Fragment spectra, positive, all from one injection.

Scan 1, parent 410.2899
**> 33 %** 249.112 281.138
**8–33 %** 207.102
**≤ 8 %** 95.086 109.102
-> Tentative composition C23H40NO5+. This scan alone may not settle the call. Much of the strong signal is not assigned to this ion. RT = 11.0 min

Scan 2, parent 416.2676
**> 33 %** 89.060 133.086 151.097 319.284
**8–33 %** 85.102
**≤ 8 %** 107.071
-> [M+NH4]+ of C18H38O7S; probably 2-[2-(2-dodecoxyethoxy)ethoxy]ethyl hydrogen sulfate, CCCCCCCCCCCCOCCOCCOCCOS(=O)(=O)O or a near isomer. RT = 11.1 min.
Peak assignments: 85.102: C6H13+; 89.060: C4H9O2+; 107.071: C4H11O3+; 151.097: C6H15O4+; 319.284: C18H39O4+
Structure candidates for C18H38O7S [M+NH4]+, most likely first: 2-[2-(2-dodecoxyethoxy)ethoxy]ethyl hydrogen sulfate, CCCCCCCCCCCCOCCOCCOCCOS(=O)(=O)O (0.70); other (0.30)

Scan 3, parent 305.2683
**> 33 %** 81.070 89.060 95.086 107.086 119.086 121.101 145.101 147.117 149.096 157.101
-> Tentatively 2-[2-(2-undecoxyethoxy)ethoxy]ethanol, CCCCCCCCCCCOCCOCCOCCO or a related isomer (C17H36O4, [M+H]+). This scan alone may not settle the call. RT = 10.7 min.
Peak assignments: 81.070: C6H9+; 95.086: C7H11+; 107.086: C8H11+; 119.086: C9H11+; 121.101: C9H13+; 147.117: C11H15+
Structure candidates for C17H36O4 [M+H]+, most likely first: 2-[2-(2-undecoxyethoxy)ethoxy]ethanol, CCCCCCCCCCCOCCOCCOCCO (0.52); other (0.48)

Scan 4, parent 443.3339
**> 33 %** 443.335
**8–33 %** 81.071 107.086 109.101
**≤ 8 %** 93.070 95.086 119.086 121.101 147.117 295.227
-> Tentative composition C23H48NaO6+. This ion alone may not settle the call. RT = 11.1 min.
Peak assignments: 81.071: C6H9+; 93.070: C7H9+; 95.086: C7H11+; 107.086: C8H11+; 109.101: C8H13+; 119.086: C9H11+; 121.101: C9H13+; 147.117: C11H15+; 443.335: C23H48NaO6+ (precursor)

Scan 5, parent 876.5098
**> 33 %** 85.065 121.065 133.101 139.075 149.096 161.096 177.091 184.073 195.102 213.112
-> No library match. No confident formula. Low-mass fragments fit 149.096 C10H13O+, 85.065 C5H9O+. RT = 10.6 min

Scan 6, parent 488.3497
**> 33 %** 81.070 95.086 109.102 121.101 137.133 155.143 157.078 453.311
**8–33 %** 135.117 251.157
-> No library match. Tentative formulas, best first: C26H51NO5P+ 0.35. Low-mass fragments fit 155.143 C10H19O+, 137.133 C10H17+, 135.117 C10H15+, 121.101 C9H13+, 109.102 C8H13+, 95.086 C7H11+, 81.070 C6H9+. RT = 10.8 min

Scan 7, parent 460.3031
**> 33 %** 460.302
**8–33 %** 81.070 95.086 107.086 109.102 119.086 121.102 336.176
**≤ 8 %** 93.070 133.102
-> Tentative composition C25H43NNaO5+. This ion alone may not settle the call. RT = 10.8 min.
Peak assignments: 81.070: C6H9+; 93.070: C7H9+; 95.086: C7H11+; 107.086: C8H11+; 109.102: C8H13+; 119.086: C9H11+; 121.102: C9H13+; 460.302: C25H43NNaO5+ (precursor)

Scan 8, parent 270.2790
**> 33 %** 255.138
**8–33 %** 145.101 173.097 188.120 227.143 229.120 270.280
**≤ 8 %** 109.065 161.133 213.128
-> Ion formula C17H36NO+; adduct and structure open. This scan alone may not settle the call. Much of the strong signal is not assigned to this ion. RT = 11.0 min

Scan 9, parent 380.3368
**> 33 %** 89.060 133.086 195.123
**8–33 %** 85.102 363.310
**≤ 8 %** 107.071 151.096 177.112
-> [M+NH4]+ of C20H42O5; probably 3,6,9,12-Tetraoxatetracosan-1-ol, CCCCCCCCCCCCOCCOCCOCCOCCO or a near isomer. RT = 10.9 min.
Peak assignments: 85.102: C6H13+; 107.071: C4H11O3+; 151.096: C6H15O4+; 195.123: C8H19O5+; 363.310: C20H43O5+
Structure candidates for C20H42O5 [M+NH4]+, most likely first: 3,6,9,12-Tetraoxatetracosan-1-ol, CCCCCCCCCCCCOCCOCCOCCOCCO (0.83); 2-[2-[2-[2-(3-methylundecoxy)ethoxy]ethoxy]ethoxy]ethanol, CCCCCCCCC(C)CCOCCOCCOCCOCCO (0.06); other (0.11)

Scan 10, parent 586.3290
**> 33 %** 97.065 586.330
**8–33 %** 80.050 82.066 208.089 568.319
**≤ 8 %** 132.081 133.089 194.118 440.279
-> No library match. No confident formula. Losses from the precursor: H2O to 568.319. Low-mass fragments fit 132.081 C9H10N+, 97.065 C6H9O+, 82.066 C5H8N+, 80.050 C5H6N+. RT = 10.7 min

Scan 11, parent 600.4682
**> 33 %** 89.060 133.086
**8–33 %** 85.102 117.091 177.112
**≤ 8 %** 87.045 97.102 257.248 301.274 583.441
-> Tentatively CCCCCCCCCCOCC(C)OCC(C)OCCOCCOCCOCCOCCOCCOCCO or a related isomer (C30H62O10, [M+NH4]+). Likely class: Organooxygen compounds. RT = 10.8 min.
Peak assignments: 85.102: C6H13+; 87.045: C4H7O2+; 89.060: C4H9O2+; 97.102: C7H13+; 117.091: C6H13O2+; 177.112: C8H17O4+; 257.248: C16H33O2+; 301.274: C18H37O3+
Structure candidates for C30H62O10 [M+NH4]+, most likely first: CCCCCCCCCCOCC(C)OCC(C)OCCOCCOCCOCCOCCOCCOCCO (0.39); Polidocanol, CCCCCCCCCCCCOCCOCCOCCOCCOCCOCCOCCOCCOCCO (0.03); other (0.58)

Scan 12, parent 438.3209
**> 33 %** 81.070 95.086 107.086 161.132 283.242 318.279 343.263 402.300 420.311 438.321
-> Ion formula C25H44NO5+; adduct and structure open. RT = 10.8 min.
Peak assignments: 81.070: C6H9+; 95.086: C7H11+; 107.086: C8H11+; 161.132: C12H17+; 438.321: C25H44NO5+ (precursor)

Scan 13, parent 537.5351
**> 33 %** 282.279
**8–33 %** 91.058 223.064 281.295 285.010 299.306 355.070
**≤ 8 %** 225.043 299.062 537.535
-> Tentatively N-[2-(hexadecanoylamino)ethyl]hexadecanamide, CCCCCCCCCCCCCCCC(=O)NCCNC(=O)CCCCCCCCCCCCCCC or a related isomer (C34H68N2O2, [M+H]+). Likely class: Fatty Acyls. RT = 11.1 min.
Peak assignments: 281.295: C18H37N2+; 282.279: C18H36NO+; 299.306: C18H39N2O+; 537.535: C34H69N2O2+ (precursor)
Structure candidates for C34H68N2O2 [M+H]+, most likely first: N-[2-(hexadecanoylamino)ethyl]hexadecanamide, CCCCCCCCCCCCCCCC(=O)NCCNC(=O)CCCCCCCCCCCCCCC (0.57); other (0.43)

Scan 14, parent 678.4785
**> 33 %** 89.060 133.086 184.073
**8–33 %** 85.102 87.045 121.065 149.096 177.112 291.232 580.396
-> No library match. No confident formula. Low-mass fragments fit 149.096 C10H13O+, 121.065 C8H9O+, 89.060 C4H9O2+, 87.045 C4H7O2+, 85.102 C6H13+. RT = 10.6 min

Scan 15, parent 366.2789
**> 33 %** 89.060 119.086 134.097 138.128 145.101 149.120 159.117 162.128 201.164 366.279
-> C25H36NO+; most likely C25H35NO as [M+H]+. No structure assigned. RT = 10.7 min.
Peak assignments: 119.086: C9H11+; 134.097: C9H12N+; 138.128: C9H16N+; 149.120: C10H15N+•; 159.117: C12H15+; 162.128: C11H16N+; 201.164: C15H21+; 366.279: C25H36NO+ (precursor)
Structure candidates for C25H35NO [M+H]+, most likely first: CC1=C2CC34CCC(C)C2(CC1)C3(C)CC#CCC1CCCC12C[N+]2([O-])C4 (in silico) (0.12); other (0.88)

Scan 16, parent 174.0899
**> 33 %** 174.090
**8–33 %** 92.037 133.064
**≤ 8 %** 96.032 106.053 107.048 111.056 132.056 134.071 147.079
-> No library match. No confident formula. Losses from the precursor: HCN to 147.079. Low-mass fragments fit 134.071 C7H8N3+, 132.056 C7H6N3+. RT = 11.2 min

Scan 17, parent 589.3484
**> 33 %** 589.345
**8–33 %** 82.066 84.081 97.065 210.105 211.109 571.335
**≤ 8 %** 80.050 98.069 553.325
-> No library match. No confident formula. Low-mass fragments fit 97.065 C6H9O+, 84.081 C5H10N+, 82.066 C5H8N+, 80.050 C5H6N+. RT = 10.7 min

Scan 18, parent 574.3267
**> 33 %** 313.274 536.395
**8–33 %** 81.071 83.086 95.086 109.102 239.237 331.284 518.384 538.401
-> Tentative composition C25H52NO11S+. Much of the strong signal is not assigned to this ion. RT = 10.6 min

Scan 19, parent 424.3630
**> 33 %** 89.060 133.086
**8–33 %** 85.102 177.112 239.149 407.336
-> [M+NH4]+ of C22H46O6; probably Laureth-5, CCCCCCCCCCCCOCCOCCOCCOCCOCCO or a near isomer. RT = 10.9 min.
Peak assignments: 85.102: C6H13+; 239.149: C10H23O6+
Structure candidates for C22H46O6 [M+NH4]+, most likely first: Laureth-5, CCCCCCCCCCCCOCCOCCOCCOCCOCCO (0.82); other (0.18)

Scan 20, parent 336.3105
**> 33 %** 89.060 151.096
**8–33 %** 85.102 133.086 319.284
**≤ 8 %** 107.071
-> [M+NH4]+ of C18H38O4; probably Triethylene Glycol Monododecyl Ether, CCCCCCCCCCCCOCCOCCOCCO or a near isomer. RT = 10.9 min.
Peak assignments: 85.102: C6H13+; 107.071: C4H11O3+; 151.096: C6H15O4+
Structure candidates for C18H38O4 [M+NH4]+, most likely first: Triethylene Glycol Monododecyl Ether, CCCCCCCCCCCCOCCOCCOCCO (0.72); 2-[2-[2-(10-methylundecoxy)ethoxy]ethoxy]ethanol, CC(C)CCCCCCCCCOCCOCCOCCO (0.06); 2-[2-[2-(3-methylundecoxy)ethoxy]ethoxy]ethanol, CCCCCCCCC(C)CCOCCOCCOCCO (0.05); 2-[2-[2-(9-methylundecoxy)ethoxy]ethoxy]ethanol, CCC(C)CCCCCCCCOCCOCCOCCO (0.04); 2-[2-[2-(5-methylundecoxy)ethoxy]ethoxy]ethanol, CCCCCCC(C)CCCCOCCOCCOCCO (0.03); other (0.10)

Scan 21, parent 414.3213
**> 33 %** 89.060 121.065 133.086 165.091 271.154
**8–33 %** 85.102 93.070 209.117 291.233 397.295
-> C23H44NO5+; most likely C23H40O5 as [M+NH4]+. No structure assigned. RT = 10.7 min.
Peak assignments: 85.102: C6H13+; 93.070: C7H9+; 121.065: C8H9O+; 165.091: C10H13O2+; 209.117: C12H17O3+; 271.154: C14H23O5+; 397.295: C23H41O5+
Structure candidates for C23H40O5 [M+NH4]+, most likely first: CCCCCCC(C)(C)c1ccc(OCCOCCOCCOCCO)cc1 (0.30); other (0.70)

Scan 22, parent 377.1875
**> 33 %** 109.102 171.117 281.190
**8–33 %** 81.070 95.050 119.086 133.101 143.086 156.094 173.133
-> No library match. Tentative formulas, best first: C21H30O4P+ 0.79; C22H30ClO3+ 0.12. If right, neutral C21H29O4P, [M+H]+. Under C21H30O4P+: peaks explained: 281.190 C20H25O+, 173.133 C13H17+, 171.117 C13H15+, 143.086 C11H11+, 119.086 C9H11+, 109.102 C8H13+, 95.050 C6H7O+, 81.070 C6H9+. RT = 10.8 min

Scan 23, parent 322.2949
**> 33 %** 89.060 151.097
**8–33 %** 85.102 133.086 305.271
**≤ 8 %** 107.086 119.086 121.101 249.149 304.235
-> Tentatively 2-[2-(2-undecoxyethoxy)ethoxy]ethanol, CCCCCCCCCCCOCCOCCOCCO or a related isomer (C17H36O4, [M+NH4]+). Likely class: Organooxygen compounds. RT = 10.7 min.
Peak assignments: 85.102: C6H13+; 107.086: C8H11+; 119.086: C9H11+; 121.101: C9H13+; 151.097: C6H15O4+
Structure candidates for C17H36O4 [M+NH4]+, most likely first: 2-[2-(2-undecoxyethoxy)ethoxy]ethanol, CCCCCCCCCCCOCCOCCOCCO (0.66); 2-[2-[2-(9-methyldecoxy)ethoxy]ethoxy]ethanol, CC(C)CCCCCCCCOCCOCCOCCO (0.07); other (0.27)

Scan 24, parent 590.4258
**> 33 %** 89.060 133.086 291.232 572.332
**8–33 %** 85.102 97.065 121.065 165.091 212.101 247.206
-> Tentatively CCCCCCCCCc1ccc(OCCOCCOCCOCCOCCOCCOCCOCCO)cc1 or a related isomer (C31H56O9, [M+NH4]+). RT = 10.7 min.
Peak assignments: 85.102: C6H13+; 97.065: C6H9O+; 121.065: C8H9O+; 165.091: C10H13O2+; 247.206: C17H27O+; 291.232: C19H31O2+
Structure candidates for C31H56O9 [M+NH4]+, most likely first: CCCCCCCCCc1ccc(OCCOCCOCCOCCOCCOCCOCCOCCO)cc1 (0.30); CCCCCCC(C)(C)c1ccc(OCCOCCOCCOCCOCCOCCOCCOCCO)cc1 (0.20); other (0.50)

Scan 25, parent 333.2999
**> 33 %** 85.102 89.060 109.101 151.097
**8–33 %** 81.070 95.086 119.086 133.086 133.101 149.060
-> Tentatively 2-[2-(2-tridecoxyethoxy)ethoxy]ethanol, CCCCCCCCCCCCCOCCOCCOCCO or a related isomer (C19H40O4, [M+H]+). RT = 11.0 min.
Peak assignments: 81.070: C6H9+; 85.102: C6H13+; 95.086: C7H11+; 109.101: C8H13+; 119.086: C9H11+; 151.097: C6H15O4+
Structure candidates for C19H40O4 [M+H]+, most likely first: 2-[2-(2-tridecoxyethoxy)ethoxy]ethanol, CCCCCCCCCCCCCOCCOCCOCCO (0.17); other (0.83)

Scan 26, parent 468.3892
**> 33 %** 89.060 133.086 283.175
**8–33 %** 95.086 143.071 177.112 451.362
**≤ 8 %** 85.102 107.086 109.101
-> C24H54NO7+; most likely C24H50O7 as [M+NH4]+. No structure assigned. Likely class: Organooxygen compounds. RT = 10.8 min.
Peak assignments: 85.102: C6H13+; 95.086: C7H11+; 107.086: C8H11+; 109.101: C8H13+; 143.071: C7H11O3+; 283.175: C12H27O7+
Structure candidates for C24H50O7 [M+NH4]+, most likely first: Hexaethylene glycol monododecyl ether, CCCCCCCCCCCCOCCOCCOCCOCCOCCOCCO (0.38); CCCCCCCCCCC(C)OCCOCCOCCOCCOCCOCCO (in silico) (0.05); other (0.57)

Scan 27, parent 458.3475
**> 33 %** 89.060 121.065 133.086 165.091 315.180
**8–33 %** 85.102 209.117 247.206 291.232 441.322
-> Tentatively CCCCCCCCCc1ccc(OCCOCCOCCOCCOCCO)cc1 or a related isomer (C25H44O6, [M+NH4]+). RT = 10.7 min.
Peak assignments: 85.102: C6H13+; 121.065: C8H9O+; 165.091: C10H13O2+; 209.117: C12H17O3+; 247.206: C17H27O+; 315.180: C16H27O6+; 441.322: C25H45O6+
Structure candidates for C25H44O6 [M+NH4]+, most likely first: CCCCCCC(C)(C)c1ccc(OCCOCCOCCOCCOCCO)cc1 (0.28); CCCCCCCCCc1ccc(OCCOCCOCCOCCOCCO)cc1 (0.14); other (0.58)

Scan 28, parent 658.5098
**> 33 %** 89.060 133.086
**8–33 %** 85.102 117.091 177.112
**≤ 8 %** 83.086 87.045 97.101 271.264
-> Tentatively C13-Alcohol-10-ethoxylate, CCCCCCCCCCCCCOCCOCCOCCOCCOCCOCCOCCOCCOCCOCCO or a related isomer (C33H68O11, [M+NH4]+). RT = 11.0 min.
Peak assignments: 83.086: C6H11+; 85.102: C6H13+; 87.045: C4H7O2+; 89.060: C4H9O2+; 97.101: C7H13+; 117.091: C6H13O2+; 177.112: C8H17O4+; 271.264: C17H35O2+
Structure candidates for C33H68O11 [M+NH4]+, most likely first: C13-Alcohol-10-ethoxylate, CCCCCCCCCCCCCOCCOCCOCCOCCOCCOCCOCCOCCOCCOCCO (0.41); CC(C)CCCCCCCCCCOCCOCCOCCOCCOCCOCCOCCOCCOCCOCCO (0.05); other (0.54)

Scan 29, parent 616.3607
**> 33 %** 518.384 616.361
**8–33 %** 426.337 444.348 500.374 524.314 598.351
**≤ 8 %** 89.059 95.086 156.102
-> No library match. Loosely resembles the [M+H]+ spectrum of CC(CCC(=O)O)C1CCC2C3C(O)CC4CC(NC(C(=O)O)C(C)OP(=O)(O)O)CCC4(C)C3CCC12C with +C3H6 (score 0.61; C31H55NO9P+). Tentative formulas, best first: C31H55NO9P+ 0.87. If right, neutral C31H54NO9P, [M+H]+. Under C31H55NO9P+: fragment formulas: 598.351 C31H53NO8P+, 524.314 C28H47NO6P+, 518.384 C31H52NO5+, 444.348 C28H46NO3+, 156.102 C8H14NO2+, 95.086 C7H11+. Losses from the precursor: H2O to 598.351, H3PO4 to 518.384. RT = 11.0 min

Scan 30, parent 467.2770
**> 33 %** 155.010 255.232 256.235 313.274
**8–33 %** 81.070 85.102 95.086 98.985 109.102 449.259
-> Tentative composition C22H44O8P+. This scan alone may not settle the call. RT = 11.0 min.
Peak assignments: 81.070: C6H9+; 85.102: C6H13+; 95.086: C7H11+; 98.985: H4O4P+; 109.102: C8H13+; 155.010: C3H8O5P+; 255.232: C16H31O2+; 313.274: C19H37O3+

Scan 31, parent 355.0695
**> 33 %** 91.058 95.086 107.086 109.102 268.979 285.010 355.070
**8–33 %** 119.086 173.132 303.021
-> Likely siloxane background ion. This scan alone may not settle the call. RT = 11.1 min

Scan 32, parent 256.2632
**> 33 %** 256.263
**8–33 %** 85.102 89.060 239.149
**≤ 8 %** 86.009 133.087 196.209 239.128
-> Ion formula C16H34NO+; adduct and structure open. This scan alone may not settle the call. RT = 10.9 min

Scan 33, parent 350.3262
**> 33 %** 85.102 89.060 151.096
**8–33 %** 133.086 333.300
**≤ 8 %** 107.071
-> Tentatively 2-[2-(2-tridecoxyethoxy)ethoxy]ethanol, CCCCCCCCCCCCCOCCOCCOCCO or a related isomer (C19H40O4, [M+NH4]+). RT = 10.9 min.
Peak assignments: 85.102: C6H13+; 107.071: C4H11O3+; 151.096: C6H15O4+; 333.300: C19H41O4+
Structure candidates for C19H40O4 [M+NH4]+, most likely first: 2-[2-(2-tridecoxyethoxy)ethoxy]ethanol, CCCCCCCCCCCCCOCCOCCOCCO (0.57); other (0.43)

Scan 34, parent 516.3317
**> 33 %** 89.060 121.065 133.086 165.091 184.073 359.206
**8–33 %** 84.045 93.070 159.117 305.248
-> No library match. Tentative formulas, best first: C30H46NO6+ 0.82. Under C30H46NO6+: assigned ions: 305.248 C20H33O2+, 165.091 C10H13O2+, 159.117 C12H15+, 121.065 C8H9O+, 93.070 C7H9+, 84.045 C4H6NO+. RT = 10.8 min

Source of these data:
Source given for the study: environmental samples
Acquired on: Q Exactive
Preparation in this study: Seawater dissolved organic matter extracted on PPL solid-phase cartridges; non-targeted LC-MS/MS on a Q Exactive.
This injection: setting: California Current Ecosystem, summer 2019; material: seawater dissolved organic matter, PPL extract; extract: PPL solid-phase extraction
Data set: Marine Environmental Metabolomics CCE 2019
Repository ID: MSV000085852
